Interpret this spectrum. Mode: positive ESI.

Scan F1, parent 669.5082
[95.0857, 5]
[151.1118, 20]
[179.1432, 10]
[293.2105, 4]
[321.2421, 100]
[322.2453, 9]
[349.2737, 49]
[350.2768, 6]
Ion formula probably C42H69O6+. Estimated probability 0.80. It comes off at 6.0 min.
Fragment ions: 95.0857 = C7H11+ | 151.1118 = C10H15O+ | 179.1432 = C12H19O+ | 293.2105 = C18H29O3+ | 321.2421 = C20H33O3+ | 349.2737 = C22H37O3+

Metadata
Source given for the study: environmental samples
Acquired on: Q Exactive
Study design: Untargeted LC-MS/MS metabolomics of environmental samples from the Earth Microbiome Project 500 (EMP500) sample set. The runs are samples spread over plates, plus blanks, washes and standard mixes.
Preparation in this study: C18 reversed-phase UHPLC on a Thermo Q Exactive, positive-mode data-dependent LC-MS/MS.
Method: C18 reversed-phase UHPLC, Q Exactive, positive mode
Dataset: EMP 500 Metabolomics
Tags: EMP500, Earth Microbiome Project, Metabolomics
